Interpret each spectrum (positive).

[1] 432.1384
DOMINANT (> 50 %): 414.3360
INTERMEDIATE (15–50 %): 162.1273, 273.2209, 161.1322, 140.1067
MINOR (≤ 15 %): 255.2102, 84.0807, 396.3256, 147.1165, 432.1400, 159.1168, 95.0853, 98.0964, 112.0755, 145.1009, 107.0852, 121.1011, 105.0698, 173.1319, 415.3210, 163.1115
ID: By mass alone: 162.1273 C11H16N+, 161.1322 C12H17+, 159.1168 C12H15+, 147.1165 C11H15+, 140.1067 C8H14NO+, 95.0853 C7H11+, 84.0807 C5H10N+. RT 2.7 min.

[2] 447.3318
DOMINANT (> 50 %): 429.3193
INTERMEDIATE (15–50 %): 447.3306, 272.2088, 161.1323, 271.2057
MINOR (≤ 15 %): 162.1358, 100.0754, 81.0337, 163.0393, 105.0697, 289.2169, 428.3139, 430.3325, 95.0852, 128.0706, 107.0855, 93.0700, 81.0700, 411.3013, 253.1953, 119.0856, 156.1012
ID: Ranked ion formulas (unconfirmed): C24H47O7+ (58% of fragment height). The first would be C24H46O7 as [M+H]+. Under C24H47O7+: assigned ions: 429.3193 C24H45O6+, 163.0393 C9H7O3+, 161.1323 C12H17+, 119.0856 C9H11+, 107.0855 C8H11+, 105.0697 C8H9+, 95.0852 C7H11+, 93.0700 C7H9+, 81.0700 C6H9+, 81.0337 C5H5O+. RT 2.6 min.

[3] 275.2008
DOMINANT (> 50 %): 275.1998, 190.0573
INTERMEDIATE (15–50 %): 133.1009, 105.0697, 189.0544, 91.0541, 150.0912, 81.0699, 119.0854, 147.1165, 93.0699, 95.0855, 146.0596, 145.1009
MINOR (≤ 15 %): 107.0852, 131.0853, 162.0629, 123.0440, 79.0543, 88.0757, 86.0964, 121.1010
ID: By mass alone: 147.1165 C11H15+, 145.1009 C11H13+, 131.0853 C10H11+, 123.0440 C7H7O2+, 119.0854 C9H11+, 107.0852 C8H11+, 105.0697 C8H9+, 95.0855 C7H11+, 93.0699 C7H9+, 91.0541 C7H7+, 86.0964 C5H12N+, 81.0699 C6H9+, 79.0543 C6H7+. RT 2.6 min.

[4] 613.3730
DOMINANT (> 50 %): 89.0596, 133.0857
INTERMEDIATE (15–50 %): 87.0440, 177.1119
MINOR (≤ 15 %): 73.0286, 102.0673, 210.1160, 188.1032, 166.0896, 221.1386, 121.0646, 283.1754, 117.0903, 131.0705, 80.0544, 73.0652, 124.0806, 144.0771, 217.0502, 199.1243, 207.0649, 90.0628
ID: By mass alone: 121.0646 C8H9O+, 89.0596 C4H9O2+, 87.0440 C4H7O2+, 73.0286 C3H5O2+. RT 2.4 min.

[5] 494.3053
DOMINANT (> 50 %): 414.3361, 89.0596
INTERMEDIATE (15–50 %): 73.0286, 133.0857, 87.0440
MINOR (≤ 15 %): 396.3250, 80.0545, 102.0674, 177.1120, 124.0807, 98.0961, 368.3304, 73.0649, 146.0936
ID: By mass alone: 89.0596 C4H9O2+, 87.0440 C4H7O2+, 73.0286 C3H5O2+. RT 2.5 min.

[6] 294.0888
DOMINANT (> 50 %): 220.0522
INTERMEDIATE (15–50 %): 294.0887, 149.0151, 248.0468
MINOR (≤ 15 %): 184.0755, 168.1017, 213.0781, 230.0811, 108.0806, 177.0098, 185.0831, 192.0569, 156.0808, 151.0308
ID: Ion C15H17ClNO3+, likely [M+H]+ of C15H16ClNO3; structure open. Confidence 0.85. RT 2.7 min.
Peaks: 294.0887 C15H17ClNO3+ precursor; 248.0468 C13H11ClNO2+; 230.0811 C13H12NO3+; 220.0522 C12H11ClNO+; 213.0781 C13H11NO2+•; 192.0569 C11H11ClN+; 184.0755 C12H10NO+; 177.0098 C10H6ClO+; 168.1017 C9H14NO2+; 149.0151 C9H6Cl+; 108.0806 C7H10N+

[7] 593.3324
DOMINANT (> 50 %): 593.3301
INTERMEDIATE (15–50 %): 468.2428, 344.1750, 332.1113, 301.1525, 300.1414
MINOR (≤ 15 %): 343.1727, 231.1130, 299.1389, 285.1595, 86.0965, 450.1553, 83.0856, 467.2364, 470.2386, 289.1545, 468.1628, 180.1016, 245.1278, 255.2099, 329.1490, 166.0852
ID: Best ion formula, uncertain: C33H45N4O6+. A better scan would help confirm this. Confidence 0.73. RT 2.7 min.
Structure candidates for C33H44N4O6 [M+H]+, most likely first: CCC1=C(C)C(CC2=NC(=Cc3[nH]c(CC4NC(=O)C(C)C4CC)c(C)c3CCC(=O)O)C(CCC(=O)O)=C2C)NC1=O (in silico): 0.10; other: 0.90
Peaks: 593.3301 C33H45N4O6+ precursor; 344.1750 C22H22N3O+; 343.1727 C15H25N3O6+•; 332.1113 C15H16N4O5+•; 329.1490 C18H21N2O4+; 301.1525 C14H23NO6+•; 299.1389 C17H19N2O3+; 289.1545 C16H21N2O3+; 285.1595 C17H21N2O2+; 255.2099 C19H27+; 245.1278 C14H17N2O2+; 231.1130 C13H15N2O2+; 180.1016 C10H14NO2+; 166.0852 C9H12NO2+; 86.0965 C5H12N+; 83.0856 C6H11+

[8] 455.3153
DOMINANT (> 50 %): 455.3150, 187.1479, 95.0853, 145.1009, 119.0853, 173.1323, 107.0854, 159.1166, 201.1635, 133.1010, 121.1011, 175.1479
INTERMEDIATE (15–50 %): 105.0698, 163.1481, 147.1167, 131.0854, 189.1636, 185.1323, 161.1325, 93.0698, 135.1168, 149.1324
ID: By mass alone: 173.1323 C13H17+, 163.1481 C12H19+, 161.1325 C12H17+, 159.1166 C12H15+, 149.1324 C11H17+, 147.1167 C11H15+, 145.1009 C11H13+, 131.0854 C10H11+, 119.0853 C9H11+, 107.0854 C8H11+, 105.0698 C8H9+, 95.0853 C7H11+, 93.0698 C7H9+. RT 2.7 min.

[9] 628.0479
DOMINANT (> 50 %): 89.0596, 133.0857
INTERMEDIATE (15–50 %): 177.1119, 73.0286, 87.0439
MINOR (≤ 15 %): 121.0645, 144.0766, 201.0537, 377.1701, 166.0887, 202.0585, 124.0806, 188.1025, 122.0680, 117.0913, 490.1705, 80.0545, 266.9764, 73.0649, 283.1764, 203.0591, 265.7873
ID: By mass alone: 144.0766 C5H10N3O2+, 121.0645 C8H9O+, 117.0913 C6H13O2+, 89.0596 C4H9O2+, 87.0439 C4H7O2+, 73.0286 C3H5O2+. RT 2.5 min.

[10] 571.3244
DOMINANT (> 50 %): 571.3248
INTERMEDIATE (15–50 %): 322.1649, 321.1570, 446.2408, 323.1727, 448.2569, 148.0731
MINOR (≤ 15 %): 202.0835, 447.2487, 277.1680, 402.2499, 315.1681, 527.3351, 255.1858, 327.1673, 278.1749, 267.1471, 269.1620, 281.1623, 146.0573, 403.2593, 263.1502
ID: Best ion formula, uncertain: C32H44N4NaO4+. Confidence 0.66. RT 2.7 min.
Peaks: 571.3248 C32H44N4NaO4+ precursor; 527.3351 C31H44N4NaO2+; 448.2569 C25H35N3NaO3+; 446.2408 C25H33N3NaO3+; 402.2499 C24H33N3NaO+; 327.1673 C17H24N2NaO3+; 323.1727 C18H24N2NaO2+; 322.1649 C18H23N2NaO2+•; 321.1570 C18H22N2NaO2+; 315.1681 C16H24N2NaO3+; 281.1623 C16H22N2NaO+; 278.1749 C16H24NO3+; 277.1680 C17H22N2Na+; 269.1620 C15H22N2NaO+; 267.1471 C15H20N2NaO+; 255.1858 C17H23N2+; 202.0835 C10H13NNaO2+; 148.0731 C7H11NNaO+; 146.0573 C7H9NNaO+

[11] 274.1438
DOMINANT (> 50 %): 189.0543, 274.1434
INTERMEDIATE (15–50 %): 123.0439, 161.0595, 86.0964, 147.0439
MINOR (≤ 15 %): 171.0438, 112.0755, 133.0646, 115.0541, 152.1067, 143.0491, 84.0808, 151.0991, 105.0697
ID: Tentatively O=C(C=CC=Cc1ccc(O)c(O)c1)N1CCCCC1 or a related isomer (C16H19NO3, [M+H]+). Confidence 0.51. RT 2.5 min.
Structure candidates for C16H19NO3 [M+H]+, most likely first: O=C(C=CC=Cc1ccc(O)c(O)c1)N1CCCCC1: 0.38; O=C(C=CC=Cc1cccc(O)c1O)N1CCCCC1 (in silico): 0.03; other: 0.59
Peaks: 274.1434 C16H20NO3+ precursor; 189.0543 C11H9O3+; 171.0438 C11H7O2+; 161.0595 C10H9O2+; 152.1067 C9H14NO+; 147.0439 C9H7O2+; 143.0491 C10H7O+; 133.0646 C9H9O+; 123.0439 C7H7O2+; 115.0541 C9H7+; 112.0755 C6H10NO+; 86.0964 C5H12N+; 84.0808 C5H10N+

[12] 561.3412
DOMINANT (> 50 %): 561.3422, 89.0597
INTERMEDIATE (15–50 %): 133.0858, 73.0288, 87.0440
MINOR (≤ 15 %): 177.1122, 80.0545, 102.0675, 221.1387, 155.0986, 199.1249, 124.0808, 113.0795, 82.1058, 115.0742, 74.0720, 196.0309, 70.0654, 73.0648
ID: By mass alone: 89.0597 C4H9O2+, 87.0440 C4H7O2+, 73.0288 C3H5O2+, 70.0654 C4H8N+. RT 2.5 min.

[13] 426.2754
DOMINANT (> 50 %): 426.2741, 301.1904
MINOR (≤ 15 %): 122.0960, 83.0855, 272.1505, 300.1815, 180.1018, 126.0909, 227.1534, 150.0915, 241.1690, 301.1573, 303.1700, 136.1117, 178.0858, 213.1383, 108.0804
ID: Best ion formula, uncertain: C25H36N3O3+. Confidence 0.69. RT 2.5 min.
Peaks: 426.2741 C25H36N3O3+ precursor; 301.1904 C18H25N2O2+; 241.1690 C16H21N2+; 227.1534 C15H19N2+; 180.1018 C10H14NO2+; 150.0915 C9H12NO+; 126.0909 C7H12NO+; 122.0960 C8H12N+; 83.0855 C6H11+

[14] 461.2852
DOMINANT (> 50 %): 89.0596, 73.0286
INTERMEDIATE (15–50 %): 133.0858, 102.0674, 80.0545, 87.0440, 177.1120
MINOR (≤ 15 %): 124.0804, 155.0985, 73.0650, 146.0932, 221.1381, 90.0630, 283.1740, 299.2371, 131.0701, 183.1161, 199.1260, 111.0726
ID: Ranked ion formulas (unconfirmed): C22H41N2O8+ (76% of fragment height). By mass alone: 89.0596 C4H9O2+, 87.0440 C4H7O2+, 73.0650 C4H9O+, 73.0286 C3H5O2+. RT 2.4 min.

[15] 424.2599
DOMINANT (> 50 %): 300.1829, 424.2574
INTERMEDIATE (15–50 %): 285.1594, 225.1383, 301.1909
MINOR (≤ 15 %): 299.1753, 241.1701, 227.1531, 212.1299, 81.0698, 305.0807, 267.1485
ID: Best ion formula, uncertain: C25H34N3O3+. Possibly formed in the source. Confidence 0.69. RT 2.6 min.
Peaks: 424.2574 C25H34N3O3+ precursor; 301.1909 C18H25N2O2+; 300.1829 C18H24N2O2+•; 299.1753 C18H23N2O2+; 285.1594 C17H21N2O2+; 241.1701 C16H21N2+; 227.1531 C15H19N2+; 225.1383 C15H17N2+; 81.0698 C6H9+

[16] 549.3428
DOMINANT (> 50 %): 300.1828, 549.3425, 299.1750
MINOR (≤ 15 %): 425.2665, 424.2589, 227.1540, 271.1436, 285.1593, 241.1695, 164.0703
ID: Ion formula C32H45N4O4+; adduct and structure open. Likely class: Tetrapyrroles and derivatives. A better scan would help confirm this. Confidence 0.92. RT 2.7 min.
Peaks: 549.3425 C32H45N4O4+ precursor; 425.2665 C25H35N3O3+•; 424.2589 C25H34N3O3+; 300.1828 C18H24N2O2+•; 299.1750 C18H23N2O2+; 285.1593 C17H21N2O2+; 271.1436 C16H19N2O2+; 241.1695 C16H21N2+; 227.1540 C15H19N2+

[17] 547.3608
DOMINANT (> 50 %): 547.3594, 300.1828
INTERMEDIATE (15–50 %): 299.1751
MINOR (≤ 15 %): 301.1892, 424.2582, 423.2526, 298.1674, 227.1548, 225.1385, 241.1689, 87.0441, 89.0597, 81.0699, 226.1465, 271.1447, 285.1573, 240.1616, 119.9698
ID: By mass alone: 89.0597 C4H9O2+, 87.0441 C4H7O2+, 81.0699 C6H9+. RT 2.6 min.

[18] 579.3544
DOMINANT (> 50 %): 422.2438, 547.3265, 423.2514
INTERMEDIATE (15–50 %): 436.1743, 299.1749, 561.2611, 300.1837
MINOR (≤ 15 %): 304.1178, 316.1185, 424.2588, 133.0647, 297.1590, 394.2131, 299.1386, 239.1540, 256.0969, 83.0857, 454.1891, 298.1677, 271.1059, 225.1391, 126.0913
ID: Ion C33H47N4O5+, likely [M+H]+ of C33H46N4O5; structure open. A better scan would help confirm this. Confidence 0.76. RT 2.6 min.
Peaks: 547.3265 C32H43N4O4+; 424.2588 C25H34N3O3+; 422.2438 C25H32N3O3+; 394.2131 C23H28N3O3+; 316.1185 C17H18NO5+; 304.1178 C16H18NO5+; 300.1837 C18H24N2O2+•; 299.1749 C18H23N2O2+; 299.1386 C17H19N2O3+; 297.1590 C18H21N2O2+; 256.0969 C15H14NO3+; 239.1540 C16H19N2+; 225.1391 C15H17N2+; 133.0647 C9H9O+; 126.0913 C7H12NO+; 83.0857 C6H11+

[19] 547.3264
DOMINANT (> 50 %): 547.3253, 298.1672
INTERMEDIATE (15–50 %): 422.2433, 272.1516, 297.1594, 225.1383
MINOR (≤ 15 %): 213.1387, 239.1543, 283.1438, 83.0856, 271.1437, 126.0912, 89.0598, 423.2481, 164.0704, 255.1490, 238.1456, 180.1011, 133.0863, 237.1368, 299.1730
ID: Best ion formula, uncertain: C32H43N4O4+. A better scan would help confirm this. Confidence 0.63. RT 2.5 min.
Peaks: 547.3253 C32H43N4O4+ precursor; 422.2433 C25H32N3O3+; 298.1672 C18H22N2O2+•; 297.1594 C18H21N2O2+; 283.1438 C17H19N2O2+; 272.1516 C16H20N2O2+•; 271.1437 C16H19N2O2+; 255.1490 C16H19N2O+; 239.1543 C16H19N2+; 225.1383 C15H17N2+; 213.1387 C14H17N2+; 164.0704 C9H10NO2+; 126.0912 C7H12NO+; 83.0856 C6H11+

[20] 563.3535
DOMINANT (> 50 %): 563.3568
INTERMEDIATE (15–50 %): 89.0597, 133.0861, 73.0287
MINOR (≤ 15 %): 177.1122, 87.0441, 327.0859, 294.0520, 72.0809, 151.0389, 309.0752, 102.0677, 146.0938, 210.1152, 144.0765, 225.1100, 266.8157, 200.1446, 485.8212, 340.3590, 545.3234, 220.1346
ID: Ranked ion formulas (unconfirmed): C27H51N2O10+ (71% of fragment height). By mass alone: 144.0765 C5H10N3O2+, 89.0597 C4H9O2+, 87.0441 C4H7O2+, 73.0287 C3H5O2+, 72.0809 C4H10N+. RT 2.5 min.

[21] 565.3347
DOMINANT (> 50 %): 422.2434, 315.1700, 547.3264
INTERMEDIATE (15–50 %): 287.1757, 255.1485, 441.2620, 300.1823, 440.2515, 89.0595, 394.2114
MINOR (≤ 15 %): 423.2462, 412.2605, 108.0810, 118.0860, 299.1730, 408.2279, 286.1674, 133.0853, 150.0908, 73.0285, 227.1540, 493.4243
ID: By mass alone: 150.0908 C9H12NO+, 118.0860 C5H12NO2+, 108.0810 C7H10N+, 89.0595 C4H9O2+, 73.0285 C3H5O2+. RT 2.5 min.

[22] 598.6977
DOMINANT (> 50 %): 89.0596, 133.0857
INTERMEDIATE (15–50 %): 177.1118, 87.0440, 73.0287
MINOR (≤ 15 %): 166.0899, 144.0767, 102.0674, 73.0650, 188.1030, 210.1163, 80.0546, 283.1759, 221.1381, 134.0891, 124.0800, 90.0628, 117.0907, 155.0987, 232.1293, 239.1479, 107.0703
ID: By mass alone: 144.0767 C5H10N3O2+, 89.0596 C4H9O2+, 87.0440 C4H7O2+, 73.0650 C4H9O+, 73.0287 C3H5O2+. RT 2.4 min.

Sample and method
Organisms in the study include: Homo sapiens, Solanum lycopersicum
Mass spectrometer: Q Exactive
Run details: method: C18-RTshift chromatography, positive mode, Q Exactive; material: mixture of extracts; group: mixture percent fecal 1_fecal 2_tomato_serum: 40_20_20_20; extract: 70/30 methanol/water, SPE
Title: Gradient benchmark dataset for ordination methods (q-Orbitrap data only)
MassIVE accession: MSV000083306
